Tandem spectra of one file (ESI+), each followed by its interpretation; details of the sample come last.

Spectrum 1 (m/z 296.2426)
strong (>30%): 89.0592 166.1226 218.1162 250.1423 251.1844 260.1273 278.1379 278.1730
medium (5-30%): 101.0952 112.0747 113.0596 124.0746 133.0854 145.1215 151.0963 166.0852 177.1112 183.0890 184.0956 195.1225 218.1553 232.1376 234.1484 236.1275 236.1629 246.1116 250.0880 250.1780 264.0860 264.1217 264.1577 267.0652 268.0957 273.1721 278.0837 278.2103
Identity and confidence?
The ion is C14H34NO5+. This scan alone may not settle the call. RT 5.1 min.

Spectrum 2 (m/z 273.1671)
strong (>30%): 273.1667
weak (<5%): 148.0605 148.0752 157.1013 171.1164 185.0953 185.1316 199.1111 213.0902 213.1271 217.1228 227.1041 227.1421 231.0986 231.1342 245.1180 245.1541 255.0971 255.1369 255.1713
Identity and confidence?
The ion is C12H26NaO5+. Another ion of the same compound would help confirm this. RT 5.1 min.

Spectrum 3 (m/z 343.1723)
strong (>30%): 343.1714 [C15H28NaO7+ precursor]
medium (5-30%): 271.1508 [C12H24NaO5+ (C3H4O2 lost)]
weak (<5%): 272.1542 280.1900
Identity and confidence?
Likely formula C15H28O7 ([M+Na]+, ion C15H28NaO7+). RT 5.2 min.
Structure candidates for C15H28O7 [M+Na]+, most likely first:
  10% C=CC(=O)OCCOCCOCCOCCOCCOCC
  10% C=CC(=O)OC(C)COCC(COCC(C)O)OCC(C)O
  5% C=CC(=O)OCC(O)COCCCCCCOCC(O)CO
  3% C=CC(=O)OCCOCC(COCCOC)COCCOC
  72% something else

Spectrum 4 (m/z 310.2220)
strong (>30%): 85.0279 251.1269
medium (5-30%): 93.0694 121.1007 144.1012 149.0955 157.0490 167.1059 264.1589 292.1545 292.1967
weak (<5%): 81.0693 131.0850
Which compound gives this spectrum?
Low-mass fragments fit 93.0694 C7H9+, 85.0279 C4H5O2+. RT 5.3 min.

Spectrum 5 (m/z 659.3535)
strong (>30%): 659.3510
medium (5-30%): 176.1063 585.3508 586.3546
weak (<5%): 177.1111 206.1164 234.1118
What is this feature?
Losses from the precursor: C2H2O3 to 585.3508. Tentative formulas, best first: C36H55N2O5S2+ 0.19. RT 5.3 min.

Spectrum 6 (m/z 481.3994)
strong (>30%): 140.1428 [C9H18N+] 481.3982 [C28H53N2O4+ precursor]
medium (5-30%): 58.0647 [C3H8N+] 141.1462 342.2627 [C19H36NO4+] 343.2662
weak (<5%): 123.1163 [C9H15+]
Identity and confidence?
Likely formula C28H52N2O4 ([M+H]+, ion C28H53N2O4+). Likely class: Fatty Acyls. RT 5.3 min.
Structure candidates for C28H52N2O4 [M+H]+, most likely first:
  30% Bis(2,2,6,6-tetramethyl-4-piperidyl)sebacate, CC1(C)CC(OC(=O)CCCCCCCCC(=O)OC2CC(C)(C)NC(C)(C)C2)CC(C)(C)N1
  4% CCCCCCCC(C(=O)OC1CC(C)(C)NC(C)(C)C1)C(=O)OC1CC(C)(C)NC(C)(C)C1
  66% something else

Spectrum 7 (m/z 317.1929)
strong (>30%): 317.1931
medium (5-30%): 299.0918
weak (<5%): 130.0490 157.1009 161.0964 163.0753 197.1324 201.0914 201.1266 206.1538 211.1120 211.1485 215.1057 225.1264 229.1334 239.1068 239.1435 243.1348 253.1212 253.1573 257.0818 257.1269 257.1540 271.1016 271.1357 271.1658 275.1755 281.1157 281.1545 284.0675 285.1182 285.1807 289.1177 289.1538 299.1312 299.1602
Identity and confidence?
Probably not a sample metabolite as such: calcium adduct ion, CaC14H33N2OS+. RT 5.4 min.

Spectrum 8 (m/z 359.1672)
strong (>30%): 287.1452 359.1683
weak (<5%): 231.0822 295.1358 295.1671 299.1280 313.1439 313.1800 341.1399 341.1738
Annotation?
Tentative formulas, best first: C21H27O3S+ 0.19. RT 5.4 min.

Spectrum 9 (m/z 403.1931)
strong (>30%): 331.1717 [C14H28NaO7+ (C3H4O2 lost)] 403.1924 [C17H32NaO9+ precursor]
weak (<5%): 332.1751 345.1873 [C15H30NaO7+ (C2H2O2 lost)]
What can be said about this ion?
Likely formula C17H32O9 ([M+Na]+, ion C17H32NaO9+). Likely class: Carboxylic acids and derivatives. RT 5.4 min.
Structure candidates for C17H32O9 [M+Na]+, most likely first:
  21% C=CCOCCOCCOCCOCCOCCOCCOCC(=O)O
  13% C=COCCOCCOCCOCCOCCOCCOCCC(=O)O
  4% C=CC(=O)OCCOCCOCCOCCOCCOCCOCCO
  62% something else

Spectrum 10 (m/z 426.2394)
strong (>30%): 408.2281 [C23H35ClNO3+ (H2O lost)]
medium (5-30%): 300.1589 301.1541
Annotation?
Likely formula C23H36ClNO4 ([M+H]+, ion C23H37ClNO4+). This scan alone may not settle the call. RT 5.4 min.
Structure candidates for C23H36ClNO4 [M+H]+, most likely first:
  32% CC(=CCC1CCCC2(CCCC2C(C)C=CC(O)C=C(Cl)CCO)N1)C(=O)O
  68% something else

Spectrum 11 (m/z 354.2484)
strong (>30%): 89.0589 [C4H9O2+] 103.0382 [C4H7O3+] 103.0747 [C5H11O2+] 207.1209 [C9H19O5+] 309.1866
medium (5-30%): 95.0847 [C7H11+] 95.9697 101.0953 [C6H13O+] 121.0850 [C5H13O3+] 133.0849 [C6H13O3+] 133.1000 [C10H13+] 145.1210 [C8H17O2+] 147.0641 [C6H11O4+] 147.1004 [C7H15O3+] 189.1469 [C10H21O3+] 193.1214 [C12H17O2+] 211.1091 253.1251 254.2105 [C15H28NO2+] 267.1364 281.1505 292.1041 309.1096 309.1484 313.1050 318.2029 318.2373 323.0897 336.1189 336.1830 337.1065 337.1371 337.1788
Best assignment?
Likely formula C16H32O7 ([M+NH4]+, ion C16H36NO7+). RT 5.5 min.

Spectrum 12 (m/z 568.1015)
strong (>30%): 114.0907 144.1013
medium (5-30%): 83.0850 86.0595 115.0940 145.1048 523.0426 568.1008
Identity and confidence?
Low-mass fragments fit 144.1013 C7H14NO2+, 114.0907 C6H12NO+, 86.0595 C4H8NO+, 83.0850 C6H11+. Tentative formulas, best first: C15H27N3O18P+ 0.10. RT 5.5 min.

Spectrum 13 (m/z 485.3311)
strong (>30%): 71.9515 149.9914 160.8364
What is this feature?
The ion is C23H49O10+. This scan alone may not settle the call. RT 5.6 min.

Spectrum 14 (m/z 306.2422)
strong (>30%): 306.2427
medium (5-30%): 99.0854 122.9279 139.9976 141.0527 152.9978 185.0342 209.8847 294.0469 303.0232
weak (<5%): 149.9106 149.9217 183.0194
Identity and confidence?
The ion is C19H32NO2+. This scan alone may not settle the call. RT 5.6 min.

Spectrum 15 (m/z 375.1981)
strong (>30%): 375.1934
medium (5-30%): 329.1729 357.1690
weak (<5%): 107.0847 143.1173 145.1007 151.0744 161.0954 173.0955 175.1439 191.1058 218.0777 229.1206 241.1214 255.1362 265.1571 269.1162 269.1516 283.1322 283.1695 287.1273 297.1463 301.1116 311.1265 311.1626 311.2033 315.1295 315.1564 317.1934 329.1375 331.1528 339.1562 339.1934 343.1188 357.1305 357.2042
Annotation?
Low-mass fragments fit 145.1007 C11H13+, 143.1173 C7H15N2O+, 107.0847 C8H11+. RT 5.7 min.

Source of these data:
Source given for the study: environmental samples
Instrument: LTQ Orbitrap Elite
Sample: setting: pier ocean water; site: Imperial Beach; material: seawater or river water; method: LC-MS/MS positive mode, LTQ Orbitrap Elite; extract: PPL solid-phase extraction; latitude and longitude as deposited: 32.58 N, 117.14 W
Title: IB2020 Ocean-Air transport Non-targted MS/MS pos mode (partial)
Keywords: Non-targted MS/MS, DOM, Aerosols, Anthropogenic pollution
